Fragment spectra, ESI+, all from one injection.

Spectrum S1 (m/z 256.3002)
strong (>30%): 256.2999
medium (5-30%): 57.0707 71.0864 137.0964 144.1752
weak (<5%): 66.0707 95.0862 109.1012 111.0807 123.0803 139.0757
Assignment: Composition C17H38N+; not identified further. Retention time: 321 s.
Annotated peaks: m/z 57.0707 C4H9+; m/z 71.0864 C5H11+; m/z 144.1752 C9H22N+; m/z 256.2999 C17H38N+ (precursor)

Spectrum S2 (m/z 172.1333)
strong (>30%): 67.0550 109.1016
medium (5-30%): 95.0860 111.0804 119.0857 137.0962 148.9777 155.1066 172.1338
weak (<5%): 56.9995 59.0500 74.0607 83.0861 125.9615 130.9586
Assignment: Likely formula C9H14O2 ([M+NH4]+, ion C9H18NO2+). Retention time: 423 s.
Annotated peaks: m/z 67.0550 C5H7+; m/z 83.0861 C6H11+ (C3H7NO2 lost); m/z 95.0860 C7H11+ (C2H7NO2 lost); m/z 109.1016 C8H13+ (CH5NO2 lost); m/z 111.0804 C7H11O+ (C2H7NO lost); m/z 119.0857 C9H11+ (2 H2O + NH3 lost); m/z 137.0962 C9H13O+ (H2O + NH3 lost); m/z 155.1066 C9H15O2+ (NH3 lost); m/z 172.1338 C9H18NO2+ (precursor)

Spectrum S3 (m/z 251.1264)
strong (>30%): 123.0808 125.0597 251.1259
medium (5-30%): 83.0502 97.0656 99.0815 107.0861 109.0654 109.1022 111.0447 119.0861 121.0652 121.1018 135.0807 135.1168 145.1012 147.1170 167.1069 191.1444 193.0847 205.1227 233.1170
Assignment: Precursor loses H2O to 233.1170. By mass alone: 147.1170 C11H15+, 145.1012 C11H13+, 135.1168 C10H15+, 135.0807 C9H11O+, 125.0597 C7H9O2+, 121.1018 C9H13+, 121.0652 C8H9O+, 119.0861 C9H11+, 111.0447 C6H7O2+, 109.0654 C7H9O+, 107.0861 C8H11+. Retention time: 295 s.

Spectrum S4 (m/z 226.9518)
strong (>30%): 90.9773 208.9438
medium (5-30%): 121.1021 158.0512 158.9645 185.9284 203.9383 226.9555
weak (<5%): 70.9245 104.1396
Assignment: Likely inorganic or metal-containing ion. Retention time: 14 s.

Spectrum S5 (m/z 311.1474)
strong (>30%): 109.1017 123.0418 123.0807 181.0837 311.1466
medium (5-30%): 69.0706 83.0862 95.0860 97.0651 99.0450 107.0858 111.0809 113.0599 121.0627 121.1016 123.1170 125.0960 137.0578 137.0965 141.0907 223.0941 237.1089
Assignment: Tentative composition C14H24NaO6+. Retention time: 396 s.
Annotated peaks: m/z 69.0706 C5H9+; m/z 83.0862 C6H11+; m/z 95.0860 C7H11+; m/z 97.0651 C6H9O+; m/z 99.0450 C5H7O2+; m/z 107.0858 C8H11+; m/z 109.1017 C8H13+; m/z 111.0809 C7H11O+; m/z 113.0599 C6H9O2+; m/z 121.0627 C6H10NaO+; m/z 121.1016 C9H13+; m/z 123.0418 C5H8NaO2+; m/z 123.1170 C9H15+; m/z 125.0960 C8H13O+; m/z 137.0578 C6H10NaO2+; m/z 137.0965 C9H13O+; m/z 141.0907 C8H13O2+; m/z 181.0837 C8H14NaO3+; m/z 223.0941 C10H16NaO4+ (C4H8O2 lost); m/z 311.1466 C14H24NaO6+ (precursor)

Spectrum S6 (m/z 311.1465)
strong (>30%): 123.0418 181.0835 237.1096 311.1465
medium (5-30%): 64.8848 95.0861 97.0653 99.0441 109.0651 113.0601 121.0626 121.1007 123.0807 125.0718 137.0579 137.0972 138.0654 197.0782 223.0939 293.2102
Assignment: Tentative composition C14H24NaO6+. The call may need more than this one scan. Retention time: 293 s.
Annotated peaks: m/z 95.0861 C7H11+; m/z 97.0653 C6H9O+; m/z 99.0441 C5H7O2+; m/z 109.0651 C7H9O+; m/z 113.0601 C6H9O2+; m/z 121.0626 C6H10NaO+; m/z 121.1007 C9H13+; m/z 123.0418 C5H8NaO2+; m/z 137.0579 C6H10NaO2+; m/z 137.0972 C9H13O+; m/z 181.0835 C8H14NaO3+; m/z 197.0782 C8H14NaO4+; m/z 223.0939 C10H16NaO4+ (C4H8O2 lost); m/z 237.1096 C11H18NaO4+ (C3H6O2 lost); m/z 311.1465 C14H24NaO6+ (precursor)

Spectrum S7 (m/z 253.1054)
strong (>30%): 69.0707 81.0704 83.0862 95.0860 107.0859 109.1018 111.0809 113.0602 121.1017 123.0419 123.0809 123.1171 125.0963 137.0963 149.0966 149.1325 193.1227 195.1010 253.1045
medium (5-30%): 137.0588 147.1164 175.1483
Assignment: Tentative composition C11H18NaO5+. Retention time: 440 s.
Annotated peaks: m/z 69.0707 C5H9+; m/z 81.0704 C6H9+; m/z 83.0862 C6H11+; m/z 95.0860 C7H11+; m/z 107.0859 C8H11+; m/z 109.1018 C8H13+; m/z 111.0809 C7H11O+; m/z 113.0602 C6H9O2+; m/z 121.1017 C9H13+; m/z 123.0419 C5H8NaO2+; m/z 123.1171 C9H15+; m/z 125.0963 C8H13O+; m/z 137.0963 C9H13O+; m/z 149.0966 C10H13O+; m/z 253.1045 C11H18NaO5+ (precursor)

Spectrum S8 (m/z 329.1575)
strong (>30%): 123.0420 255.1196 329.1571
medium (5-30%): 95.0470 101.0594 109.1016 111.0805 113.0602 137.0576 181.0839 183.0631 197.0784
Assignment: Likely formula C14H26O7 ([M+Na]+, ion C14H26NaO7+). Retention time: 351 s.
Annotated peaks: m/z 95.0470 C4H8NaO+; m/z 101.0594 C5H9O2+; m/z 109.1016 C8H13+; m/z 111.0805 C7H11O+; m/z 113.0602 C6H9O2+; m/z 123.0420 C5H8NaO2+; m/z 137.0576 C6H10NaO2+; m/z 181.0839 C8H14NaO3+; m/z 183.0631 C7H12NaO4+; m/z 197.0784 C8H14NaO4+; m/z 329.1571 C14H26NaO7+ (precursor)

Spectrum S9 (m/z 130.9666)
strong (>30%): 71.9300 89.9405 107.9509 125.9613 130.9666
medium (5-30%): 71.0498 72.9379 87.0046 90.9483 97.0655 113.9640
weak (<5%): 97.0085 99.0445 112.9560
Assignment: Likely inorganic or metal-containing ion. Retention time: 189 s.

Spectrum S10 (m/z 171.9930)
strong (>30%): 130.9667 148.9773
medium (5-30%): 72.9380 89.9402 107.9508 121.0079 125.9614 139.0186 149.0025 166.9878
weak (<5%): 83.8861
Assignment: Likely inorganic or metal-containing ion. Retention time: 203 s.

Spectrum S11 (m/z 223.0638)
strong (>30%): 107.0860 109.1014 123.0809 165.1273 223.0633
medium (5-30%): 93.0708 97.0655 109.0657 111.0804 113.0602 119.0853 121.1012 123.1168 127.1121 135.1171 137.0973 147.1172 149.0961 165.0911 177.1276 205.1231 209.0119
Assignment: By mass alone: 127.1121 C8H15O+, 119.0853 C9H11+, 113.0602 C6H9O2+, 111.0804 C7H11O+, 107.0860 C8H11+, 97.0655 C6H9O+. Retention time: 279 s.

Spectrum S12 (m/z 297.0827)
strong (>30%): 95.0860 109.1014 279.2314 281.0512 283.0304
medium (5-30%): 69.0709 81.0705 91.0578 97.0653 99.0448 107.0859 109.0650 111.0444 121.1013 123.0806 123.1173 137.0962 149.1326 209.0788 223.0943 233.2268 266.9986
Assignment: Likely metal adduct ion. Retention time: 402 s.

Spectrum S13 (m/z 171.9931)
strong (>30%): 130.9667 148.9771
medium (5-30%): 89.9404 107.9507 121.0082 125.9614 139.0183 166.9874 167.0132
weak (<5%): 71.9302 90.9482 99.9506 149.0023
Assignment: Likely inorganic or metal-containing ion. Retention time: 173 s.

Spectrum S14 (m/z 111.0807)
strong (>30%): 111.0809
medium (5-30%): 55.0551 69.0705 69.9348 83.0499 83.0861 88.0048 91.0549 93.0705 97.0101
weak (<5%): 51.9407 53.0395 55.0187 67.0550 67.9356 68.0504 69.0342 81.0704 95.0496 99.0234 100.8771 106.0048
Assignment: Likely formula C7H10O ([M+H]+, ion C7H11O+). Retention time: 739 s.
Annotated peaks: m/z 53.0395 C4H5+ (C3H6O lost); m/z 55.0187 C3H3O+ (C4H8 lost); m/z 55.0551 C4H7+ (C3H4O lost); m/z 67.0550 C5H7+ (C2H4O lost); m/z 69.0342 C4H5O+ (C3H6 lost); m/z 69.0705 C5H9+ (C2H2O lost); m/z 81.0704 C6H9+ (CH2O lost); m/z 83.0499 C5H7O+ (C2H4 lost); m/z 83.0861 C6H11+ (CO lost); m/z 93.0705 C7H9+ (H2O lost); m/z 95.0496 C6H7O+ (CH4 lost); m/z 111.0809 C7H11O+ (precursor)

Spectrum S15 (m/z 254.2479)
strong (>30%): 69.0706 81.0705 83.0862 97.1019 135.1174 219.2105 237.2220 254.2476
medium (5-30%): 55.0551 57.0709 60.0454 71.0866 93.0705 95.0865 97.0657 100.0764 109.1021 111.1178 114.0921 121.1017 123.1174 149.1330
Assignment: Likely formula C16H31NO ([M+H]+, ion C16H32NO+). Retention time: 420 s.
Annotated peaks: m/z 55.0551 C4H7+; m/z 57.0709 C4H9+; m/z 60.0454 C2H6NO+; m/z 69.0706 C5H9+; m/z 71.0866 C5H11+; m/z 81.0705 C6H9+; m/z 83.0862 C6H11+; m/z 93.0705 C7H9+; m/z 95.0865 C7H11+; m/z 97.0657 C6H9O+; m/z 97.1019 C7H13+; m/z 100.0764 C5H10NO+; m/z 109.1021 C8H13+; m/z 111.1178 C8H15+; m/z 114.0921 C6H12NO+; m/z 121.1017 C9H13+; m/z 123.1174 C9H15+; m/z 135.1174 C10H15+; m/z 219.2105 C16H27+ (H2O + NH3 lost); m/z 237.2220 C16H29O+ (NH3 lost); m/z 254.2476 C16H32NO+ (precursor)

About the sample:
Acquired on: Q Exactive
Sample metadata: method: C18 RP-UHPLC, positive LC-MS/MS, Q Exactive; run type: blank
Dataset: SEED - Hyperbaric Follow-Up Nov 2020
